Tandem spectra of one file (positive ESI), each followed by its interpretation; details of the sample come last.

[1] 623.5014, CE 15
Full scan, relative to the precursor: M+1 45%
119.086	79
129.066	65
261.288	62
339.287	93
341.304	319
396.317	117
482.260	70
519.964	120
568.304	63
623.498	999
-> Tentative composition C41H67O4+. This spectrum alone may not be enough to confirm it. Eluted at 713 s.

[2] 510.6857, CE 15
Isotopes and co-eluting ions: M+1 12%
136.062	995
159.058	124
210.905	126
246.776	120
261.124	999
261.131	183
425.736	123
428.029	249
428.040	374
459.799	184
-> Formula: undetermined. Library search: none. Eluted at 712 s.

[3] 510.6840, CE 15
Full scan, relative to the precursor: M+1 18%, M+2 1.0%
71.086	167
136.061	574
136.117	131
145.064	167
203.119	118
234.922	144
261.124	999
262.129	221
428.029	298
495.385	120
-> Formula: undetermined. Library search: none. Eluted at 720 s.

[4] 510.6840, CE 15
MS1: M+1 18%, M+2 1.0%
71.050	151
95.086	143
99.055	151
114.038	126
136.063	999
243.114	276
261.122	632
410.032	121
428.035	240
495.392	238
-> Formula: undetermined. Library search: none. Eluted at 719 s.

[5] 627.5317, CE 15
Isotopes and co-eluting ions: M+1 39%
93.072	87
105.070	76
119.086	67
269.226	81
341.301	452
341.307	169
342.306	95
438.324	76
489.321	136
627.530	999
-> Tentative composition C41H71O4+. This scan alone may not settle the call. (p = 0.72). Eluted at 716 s.
Fragment ions: 105.070 = C8H9+; 119.086 = C9H11+; 269.226 = C20H29+; 341.301 = C21H41O3+; 341.307 = C21H41O3+; 627.530 = precursor

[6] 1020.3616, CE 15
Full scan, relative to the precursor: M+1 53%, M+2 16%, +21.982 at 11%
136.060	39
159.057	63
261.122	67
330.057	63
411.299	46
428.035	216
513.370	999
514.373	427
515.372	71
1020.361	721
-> [M+H]+ of C38H68N7O17P3S; a weak lead is 2-methylhexadecanoyl-CoA, CCCCCCCCCCCCCCC(C)C(=O)SCCNC(=O)CCNC(=O)C(O)C(C)(C)COP(=O)(O)OP(=O)(O)OCC1OC(n2cnc3c(N)ncnc32)C(O)C1OP(=O)(O)O or something close to it. Likely class: Fatty Acyls. (p = 0.53). Eluted at 718 s.

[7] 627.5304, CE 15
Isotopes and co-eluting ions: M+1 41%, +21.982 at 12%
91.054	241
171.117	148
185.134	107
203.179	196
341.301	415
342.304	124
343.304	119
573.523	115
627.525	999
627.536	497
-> Tentative composition C41H71O4+. This scan alone may not settle the call. (p = 0.72). Eluted at 717 s.
Fragment ions: 91.054 = C7H7+; 171.117 = C13H15+; 203.179 = C15H23+; 341.301 = C21H41O3+; 573.523 = C38H69O3+; 627.525 = precursor; 627.536 = precursor

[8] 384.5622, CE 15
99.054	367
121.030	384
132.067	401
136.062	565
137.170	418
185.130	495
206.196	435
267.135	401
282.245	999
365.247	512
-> Reads as multiply charged ion. Another ion of the same compound would help confirm this. (p = 0.90). Eluted at 718 s.

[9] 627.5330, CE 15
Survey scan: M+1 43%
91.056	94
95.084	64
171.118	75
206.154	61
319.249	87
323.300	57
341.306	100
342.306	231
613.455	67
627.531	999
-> Tentative composition C41H71O4+. This scan alone may not settle the call. Eluted at 709 s.

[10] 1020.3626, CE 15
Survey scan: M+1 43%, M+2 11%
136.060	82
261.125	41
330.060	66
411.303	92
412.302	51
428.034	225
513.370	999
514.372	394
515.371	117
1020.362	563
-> [M+H]+ of C38H68N7O17P3S; a weak lead is 2-methylhexadecanoyl-CoA, CCCCCCCCCCCCCCC(C)C(=O)SCCNC(=O)CCNC(=O)C(O)C(C)(C)COP(=O)(O)OP(=O)(O)OCC1OC(n2cnc3c(N)ncnc32)C(O)C1OP(=O)(O)O or something close to it. Likely class: Fatty Acyls. (p = 0.53). Eluted at 713 s.

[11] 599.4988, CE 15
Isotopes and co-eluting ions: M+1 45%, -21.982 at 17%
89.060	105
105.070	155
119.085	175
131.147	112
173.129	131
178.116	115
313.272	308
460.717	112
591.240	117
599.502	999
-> Tentative composition C37H68NaO4+. Another ion of the same compound would help confirm this. Eluted at 719 s.

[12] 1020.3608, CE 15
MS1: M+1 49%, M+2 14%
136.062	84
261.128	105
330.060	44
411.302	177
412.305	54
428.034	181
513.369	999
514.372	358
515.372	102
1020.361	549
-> [M+H]+ of C38H68N7O17P3S; a weak lead is 2-methylhexadecanoyl-CoA, CCCCCCCCCCCCCCC(C)C(=O)SCCNC(=O)CCNC(=O)C(O)C(C)(C)COP(=O)(O)OP(=O)(O)OCC1OC(n2cnc3c(N)ncnc32)C(O)C1OP(=O)(O)O or something close to it. Likely class: Fatty Acyls. (p = 0.53). Eluted at 715 s.

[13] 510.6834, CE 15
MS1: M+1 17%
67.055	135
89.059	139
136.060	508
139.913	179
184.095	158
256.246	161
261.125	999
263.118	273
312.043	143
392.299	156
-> Formula: undetermined. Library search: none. Eluted at 715 s.

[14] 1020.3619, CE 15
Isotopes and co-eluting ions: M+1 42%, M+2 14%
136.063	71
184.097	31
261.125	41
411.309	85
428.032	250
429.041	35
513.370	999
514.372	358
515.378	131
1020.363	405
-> [M+H]+ of C38H68N7O17P3S; a weak lead is 2-methylhexadecanoyl-CoA, CCCCCCCCCCCCCCC(C)C(=O)SCCNC(=O)CCNC(=O)C(O)C(C)(C)COP(=O)(O)OP(=O)(O)OCC1OC(n2cnc3c(N)ncnc32)C(O)C1OP(=O)(O)O or something close to it. Likely class: Fatty Acyls. (p = 0.53). Eluted at 720 s.

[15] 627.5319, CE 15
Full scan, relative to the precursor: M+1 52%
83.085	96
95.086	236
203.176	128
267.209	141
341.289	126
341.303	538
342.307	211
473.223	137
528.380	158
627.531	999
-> Tentative composition C41H71O4+. This scan alone may not settle the call. (p = 0.72). Eluted at 711 s.
Fragment ions: 83.085 = C6H11+; 95.086 = C7H11+; 203.176 = C15H23+; 267.209 = C20H27+; 341.303 = C21H41O3+; 627.531 = precursor

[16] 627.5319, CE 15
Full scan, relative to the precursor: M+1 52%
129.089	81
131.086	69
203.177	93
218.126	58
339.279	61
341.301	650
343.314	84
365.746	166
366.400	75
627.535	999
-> Tentative composition C41H71O4+. This scan alone may not settle the call. (p = 0.72). Eluted at 710 s.
Fragment ions: 129.089 = C7H13O2+; 131.086 = C10H11+; 203.177 = C15H23+; 341.301 = C21H41O3+; 627.535 = precursor

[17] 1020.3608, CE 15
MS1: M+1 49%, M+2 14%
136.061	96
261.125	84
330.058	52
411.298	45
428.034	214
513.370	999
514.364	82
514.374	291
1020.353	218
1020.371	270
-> [M+H]+ of C38H68N7O17P3S; a weak lead is 2-methylhexadecanoyl-CoA, CCCCCCCCCCCCCCC(C)C(=O)SCCNC(=O)CCNC(=O)C(O)C(C)(C)COP(=O)(O)OP(=O)(O)OCC1OC(n2cnc3c(N)ncnc32)C(O)C1OP(=O)(O)O or something close to it. Likely class: Fatty Acyls. (p = 0.53). Eluted at 716 s.

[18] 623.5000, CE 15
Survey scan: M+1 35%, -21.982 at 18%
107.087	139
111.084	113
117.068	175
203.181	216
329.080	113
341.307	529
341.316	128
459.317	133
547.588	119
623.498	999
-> Formula: undetermined. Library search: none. Eluted at 717 s.

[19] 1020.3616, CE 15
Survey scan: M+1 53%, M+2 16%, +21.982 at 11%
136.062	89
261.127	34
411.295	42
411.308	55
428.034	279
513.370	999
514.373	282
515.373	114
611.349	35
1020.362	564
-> [M+H]+ of C38H68N7O17P3S; a weak lead is 2-methylhexadecanoyl-CoA, CCCCCCCCCCCCCCC(C)C(=O)SCCNC(=O)CCNC(=O)C(O)C(C)(C)COP(=O)(O)OP(=O)(O)OCC1OC(n2cnc3c(N)ncnc32)C(O)C1OP(=O)(O)O or something close to it. Likely class: Fatty Acyls. (p = 0.53). Eluted at 717 s.

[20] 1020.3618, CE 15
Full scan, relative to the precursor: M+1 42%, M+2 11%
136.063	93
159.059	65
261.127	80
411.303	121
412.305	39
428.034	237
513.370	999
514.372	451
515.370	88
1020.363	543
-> [M+H]+ of C38H68N7O17P3S; a weak lead is 2-methylhexadecanoyl-CoA, CCCCCCCCCCCCCCC(C)C(=O)SCCNC(=O)CCNC(=O)C(O)C(C)(C)COP(=O)(O)OP(=O)(O)OCC1OC(n2cnc3c(N)ncnc32)C(O)C1OP(=O)(O)O or something close to it. Likely class: Fatty Acyls. (p = 0.53). Eluted at 710 s.
Fragment ions: 159.059 = C6H11N2OS+; 1020.363 = precursor

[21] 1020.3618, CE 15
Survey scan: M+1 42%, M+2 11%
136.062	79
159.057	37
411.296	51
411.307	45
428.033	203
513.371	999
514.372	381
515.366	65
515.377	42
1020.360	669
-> [M+H]+ of C38H68N7O17P3S; a weak lead is 2-methylhexadecanoyl-CoA, CCCCCCCCCCCCCCC(C)C(=O)SCCNC(=O)CCNC(=O)C(O)C(C)(C)COP(=O)(O)OP(=O)(O)OCC1OC(n2cnc3c(N)ncnc32)C(O)C1OP(=O)(O)O or something close to it. Likely class: Fatty Acyls. (p = 0.53). Eluted at 711 s.

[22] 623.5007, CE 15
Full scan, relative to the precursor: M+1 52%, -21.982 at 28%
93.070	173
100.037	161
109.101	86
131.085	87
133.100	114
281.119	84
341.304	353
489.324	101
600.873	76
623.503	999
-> Tentative composition C41H67O4+. This spectrum alone may not be enough to confirm it. Eluted at 716 s.

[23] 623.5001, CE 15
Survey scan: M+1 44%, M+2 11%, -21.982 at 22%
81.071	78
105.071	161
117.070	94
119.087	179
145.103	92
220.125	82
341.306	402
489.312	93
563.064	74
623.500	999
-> Formula: undetermined. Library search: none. Eluted at 711 s.

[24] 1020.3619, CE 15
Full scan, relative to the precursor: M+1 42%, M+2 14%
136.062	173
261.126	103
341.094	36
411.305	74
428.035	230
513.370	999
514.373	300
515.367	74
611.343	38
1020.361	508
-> [M+H]+ of C38H68N7O17P3S; a weak lead is 2-methylhexadecanoyl-CoA, CCCCCCCCCCCCCCC(C)C(=O)SCCNC(=O)CCNC(=O)C(O)C(C)(C)COP(=O)(O)OP(=O)(O)OCC1OC(n2cnc3c(N)ncnc32)C(O)C1OP(=O)(O)O or something close to it. Likely class: Fatty Acyls. (p = 0.52). Eluted at 719 s.

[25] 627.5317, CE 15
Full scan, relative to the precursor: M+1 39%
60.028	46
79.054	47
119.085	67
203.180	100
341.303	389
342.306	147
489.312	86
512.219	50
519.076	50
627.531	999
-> Tentative composition C41H71O4+. This scan alone may not settle the call. (p = 0.72). Eluted at 715 s.
Fragment ions: 79.054 = C6H7+; 119.085 = C9H11+; 203.180 = C15H23+; 341.303 = C21H41O3+; 627.531 = precursor

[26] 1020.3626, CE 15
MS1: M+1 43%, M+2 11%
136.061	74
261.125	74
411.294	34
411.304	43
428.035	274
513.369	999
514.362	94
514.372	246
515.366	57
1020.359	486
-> [M+H]+ of C38H68N7O17P3S; a weak lead is 2-methylhexadecanoyl-CoA, CCCCCCCCCCCCCCC(C)C(=O)SCCNC(=O)CCNC(=O)C(O)C(C)(C)COP(=O)(O)OP(=O)(O)OCC1OC(n2cnc3c(N)ncnc32)C(O)C1OP(=O)(O)O or something close to it. Likely class: Fatty Acyls. (p = 0.53). Eluted at 712 s.

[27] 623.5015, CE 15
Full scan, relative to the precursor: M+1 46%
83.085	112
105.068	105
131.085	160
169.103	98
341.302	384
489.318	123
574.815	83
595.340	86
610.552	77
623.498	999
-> Formula: undetermined. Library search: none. Eluted at 720 s.

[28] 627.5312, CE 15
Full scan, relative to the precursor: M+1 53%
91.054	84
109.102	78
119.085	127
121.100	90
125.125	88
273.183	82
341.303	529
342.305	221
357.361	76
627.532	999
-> Tentative formulas, best first: C36H71N2O6+ (score 0.11, explains 91%). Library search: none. Eluted at 720 s.

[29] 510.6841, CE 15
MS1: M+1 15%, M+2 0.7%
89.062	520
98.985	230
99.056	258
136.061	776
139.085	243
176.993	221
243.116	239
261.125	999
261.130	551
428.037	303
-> Formula: undetermined. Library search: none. Eluted at 718 s.

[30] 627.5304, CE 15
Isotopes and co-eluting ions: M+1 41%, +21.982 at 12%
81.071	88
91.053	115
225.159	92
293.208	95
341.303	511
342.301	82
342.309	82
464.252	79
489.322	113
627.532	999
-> Tentative formulas, best first: C36H71N2O6+ (score 0.10, explains 77%). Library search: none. Eluted at 718 s.

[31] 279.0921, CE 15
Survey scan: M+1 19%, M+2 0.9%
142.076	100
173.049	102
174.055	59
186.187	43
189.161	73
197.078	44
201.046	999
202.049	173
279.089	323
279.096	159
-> [M+H]+ of C18H15OP: Triphenylphosphine oxide, O=P(c1ccccc1)(c1ccccc1)c1ccccc1. Likely class: Benzene and substituted derivatives. This scan alone may not settle the call. (p = 0.93). Eluted at 709 s.
Fragment ions: 201.046 = C12H10OP+ from *P(=O)(c1ccccc1)c1ccccc1; 279.089 = precursor
Candidates for C18H15OP [M+H]+, with the chance of each: Triphenylphosphine oxide, O=P(c1ccccc1)(c1ccccc1)c1ccccc1 93%; something else 7%

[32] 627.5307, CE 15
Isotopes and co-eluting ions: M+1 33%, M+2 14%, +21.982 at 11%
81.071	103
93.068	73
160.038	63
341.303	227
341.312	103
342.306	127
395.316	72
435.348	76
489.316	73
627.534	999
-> Tentative composition C41H71O4+. This scan alone may not settle the call. Eluted at 712 s.

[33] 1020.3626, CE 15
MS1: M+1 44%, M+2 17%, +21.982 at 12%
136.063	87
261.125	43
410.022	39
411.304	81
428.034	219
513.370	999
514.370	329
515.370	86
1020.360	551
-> [M+H]+ of C38H68N7O17P3S; a weak lead is 2-methylhexadecanoyl-CoA, CCCCCCCCCCCCCCC(C)C(=O)SCCNC(=O)CCNC(=O)C(O)C(C)(C)COP(=O)(O)OP(=O)(O)OCC1OC(n2cnc3c(N)ncnc32)C(O)C1OP(=O)(O)O or something close to it. Likely class: Fatty Acyls. (p = 0.53). Eluted at 709 s.

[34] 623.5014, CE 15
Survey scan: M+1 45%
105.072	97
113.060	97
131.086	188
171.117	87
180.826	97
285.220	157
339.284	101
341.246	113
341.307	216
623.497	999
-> Tentative composition C41H67O4+. This spectrum alone may not be enough to confirm it. Eluted at 712 s.

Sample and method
Instrument: Waters SYNAPT G2-S
